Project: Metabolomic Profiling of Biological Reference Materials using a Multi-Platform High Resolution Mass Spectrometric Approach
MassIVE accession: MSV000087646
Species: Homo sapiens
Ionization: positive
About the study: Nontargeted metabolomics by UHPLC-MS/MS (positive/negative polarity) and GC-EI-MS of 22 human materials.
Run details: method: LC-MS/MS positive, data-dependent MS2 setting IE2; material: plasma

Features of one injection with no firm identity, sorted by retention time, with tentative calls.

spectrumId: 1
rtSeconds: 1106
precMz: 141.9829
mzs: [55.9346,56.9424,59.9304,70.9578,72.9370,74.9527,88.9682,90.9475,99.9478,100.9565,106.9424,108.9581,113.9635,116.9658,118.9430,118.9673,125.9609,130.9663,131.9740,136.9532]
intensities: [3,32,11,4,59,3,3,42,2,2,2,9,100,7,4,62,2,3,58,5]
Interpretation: Reads as inorganic or metal-containing ion.

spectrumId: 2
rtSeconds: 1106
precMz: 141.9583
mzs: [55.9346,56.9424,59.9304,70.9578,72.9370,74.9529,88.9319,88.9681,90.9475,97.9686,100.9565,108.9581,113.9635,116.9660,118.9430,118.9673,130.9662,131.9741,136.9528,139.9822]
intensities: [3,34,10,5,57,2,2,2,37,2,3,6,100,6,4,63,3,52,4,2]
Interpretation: Reads as inorganic or metal-containing ion.

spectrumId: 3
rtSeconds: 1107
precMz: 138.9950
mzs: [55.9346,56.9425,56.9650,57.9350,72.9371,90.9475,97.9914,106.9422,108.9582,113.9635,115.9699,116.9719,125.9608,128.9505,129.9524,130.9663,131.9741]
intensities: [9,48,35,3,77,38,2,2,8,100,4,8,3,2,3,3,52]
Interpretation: Reads as inorganic or metal-containing ion.

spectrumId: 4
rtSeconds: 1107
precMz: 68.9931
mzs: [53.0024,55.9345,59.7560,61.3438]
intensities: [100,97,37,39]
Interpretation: Reads as inorganic or metal-containing ion. A better scan would help confirm this.

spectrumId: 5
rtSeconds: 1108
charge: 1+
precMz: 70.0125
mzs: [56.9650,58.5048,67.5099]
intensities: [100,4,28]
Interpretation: Reads as inorganic or metal-containing ion. A better scan would help confirm this.

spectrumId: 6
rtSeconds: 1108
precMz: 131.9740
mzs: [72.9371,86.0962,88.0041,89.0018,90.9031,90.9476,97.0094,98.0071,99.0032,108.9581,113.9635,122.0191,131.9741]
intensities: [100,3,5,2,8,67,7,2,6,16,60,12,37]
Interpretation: Reads as inorganic or metal-containing ion.

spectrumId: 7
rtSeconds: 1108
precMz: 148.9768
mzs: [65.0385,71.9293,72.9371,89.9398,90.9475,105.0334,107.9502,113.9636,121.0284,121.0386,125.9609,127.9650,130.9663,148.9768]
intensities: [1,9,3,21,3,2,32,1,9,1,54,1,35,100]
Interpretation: Reads as inorganic or metal-containing ion.

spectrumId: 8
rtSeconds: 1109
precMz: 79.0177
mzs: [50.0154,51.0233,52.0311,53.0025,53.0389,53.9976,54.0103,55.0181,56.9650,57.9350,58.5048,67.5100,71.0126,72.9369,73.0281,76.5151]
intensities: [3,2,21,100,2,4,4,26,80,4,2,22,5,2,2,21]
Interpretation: The ion is C5H3O+. Possibly formed in the source.

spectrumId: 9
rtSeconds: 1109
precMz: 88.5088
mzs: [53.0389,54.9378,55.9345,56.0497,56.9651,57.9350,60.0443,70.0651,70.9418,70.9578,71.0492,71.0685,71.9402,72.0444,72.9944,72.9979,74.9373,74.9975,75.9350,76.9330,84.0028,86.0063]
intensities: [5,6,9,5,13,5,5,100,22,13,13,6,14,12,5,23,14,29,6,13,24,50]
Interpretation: Not annotated.

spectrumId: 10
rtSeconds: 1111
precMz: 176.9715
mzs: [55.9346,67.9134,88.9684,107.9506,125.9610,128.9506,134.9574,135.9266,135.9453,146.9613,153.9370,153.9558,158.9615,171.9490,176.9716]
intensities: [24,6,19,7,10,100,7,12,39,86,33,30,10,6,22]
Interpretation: Reads as inorganic or metal-containing ion.

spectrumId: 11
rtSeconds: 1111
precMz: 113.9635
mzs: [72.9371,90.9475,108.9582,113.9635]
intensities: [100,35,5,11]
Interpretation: Reads as iron adduct ion (FeC2H4NO+).

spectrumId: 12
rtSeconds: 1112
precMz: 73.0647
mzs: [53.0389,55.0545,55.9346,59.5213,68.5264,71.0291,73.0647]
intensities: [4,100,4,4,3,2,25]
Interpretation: Likely formula C4H8O ([M+H]+, ion C4H9O+).
Candidates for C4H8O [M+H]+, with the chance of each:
  Butanal, CCCC=O, p=0.18
  2-methylpropanal, CC(C)C=O, p=0.09
  Butanone, CCC(C)=O, p=0.07
  Cyclobutanol, OC1CCC1, p=0.05
  Tetrahydrofuran, C1CCOC1, p=0.03
  other, p=0.58
Peak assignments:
  m/z 55.0545 C4H7+ (H2O lost)
  m/z 73.0647 C4H9O+ precursor

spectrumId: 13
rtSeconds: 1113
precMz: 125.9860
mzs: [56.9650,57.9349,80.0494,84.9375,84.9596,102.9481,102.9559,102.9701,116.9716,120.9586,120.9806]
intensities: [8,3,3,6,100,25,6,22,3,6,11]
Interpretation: Reads as inorganic or metal-containing ion.

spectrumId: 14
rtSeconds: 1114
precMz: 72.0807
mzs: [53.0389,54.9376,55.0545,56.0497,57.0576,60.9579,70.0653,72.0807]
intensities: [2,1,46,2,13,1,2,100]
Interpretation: The ion is C4H10N+.
Peak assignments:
  m/z 55.0545 C4H7+ (NH3 lost)
  m/z 72.0807 C4H10N+ precursor

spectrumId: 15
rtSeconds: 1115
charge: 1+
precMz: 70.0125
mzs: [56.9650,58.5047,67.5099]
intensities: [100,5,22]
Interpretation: Reads as inorganic or metal-containing ion. A better scan would help confirm this.

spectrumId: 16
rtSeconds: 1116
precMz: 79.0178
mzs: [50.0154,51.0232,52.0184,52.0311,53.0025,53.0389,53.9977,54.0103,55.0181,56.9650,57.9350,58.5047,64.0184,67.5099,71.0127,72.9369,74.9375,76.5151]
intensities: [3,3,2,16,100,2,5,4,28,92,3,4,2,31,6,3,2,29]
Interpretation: The ion is C5H3O+. Possibly formed in the source.

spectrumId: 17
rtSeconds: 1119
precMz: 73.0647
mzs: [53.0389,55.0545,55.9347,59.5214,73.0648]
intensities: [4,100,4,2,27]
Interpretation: Likely formula C4H8O ([M+H]+, ion C4H9O+). Likely class: Organooxygen compounds.
Candidates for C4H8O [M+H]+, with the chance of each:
  Butanone, CCC(C)=O, p=0.41
  2-methylpropanal, CC(C)C=O, p=0.11
  other, p=0.48
Peak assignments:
  m/z 55.0545 C4H7+ (H2O lost)
  m/z 73.0648 C4H9O+ precursor

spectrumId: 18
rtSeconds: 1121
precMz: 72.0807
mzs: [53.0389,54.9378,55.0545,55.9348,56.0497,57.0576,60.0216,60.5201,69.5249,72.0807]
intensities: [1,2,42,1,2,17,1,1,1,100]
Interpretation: Likely formula C4H9N ([M+H]+, ion C4H10N+).
Candidates, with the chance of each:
  Pyrrolidine, C1CCNC1 as [M+H]+, p=0.24
  1-amino-2-methylpropan-2-ol, CC(C)(O)CN as [M+H-H2O]+, p=0.05
  other, p=0.71
Peak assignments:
  m/z 55.0545 C4H7+ (NH3 lost)
  m/z 72.0807 C4H10N+ precursor

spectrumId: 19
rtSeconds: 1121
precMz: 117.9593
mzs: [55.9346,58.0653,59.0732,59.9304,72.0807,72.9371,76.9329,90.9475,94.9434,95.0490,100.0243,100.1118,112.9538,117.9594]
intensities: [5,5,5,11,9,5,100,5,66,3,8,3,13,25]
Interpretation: Reads as inorganic or metal-containing ion.

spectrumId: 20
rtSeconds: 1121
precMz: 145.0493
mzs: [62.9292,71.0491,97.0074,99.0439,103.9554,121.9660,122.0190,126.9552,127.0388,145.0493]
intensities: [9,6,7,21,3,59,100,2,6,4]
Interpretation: The ion is C6H9O4+. Much of the strong signal is not assigned to this ion.

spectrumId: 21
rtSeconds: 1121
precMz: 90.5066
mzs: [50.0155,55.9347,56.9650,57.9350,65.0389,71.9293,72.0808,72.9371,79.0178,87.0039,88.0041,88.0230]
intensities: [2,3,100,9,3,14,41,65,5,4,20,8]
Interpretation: Not annotated.

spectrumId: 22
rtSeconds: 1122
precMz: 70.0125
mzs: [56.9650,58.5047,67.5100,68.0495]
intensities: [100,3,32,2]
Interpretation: Reads as inorganic or metal-containing ion. A better scan would help confirm this.
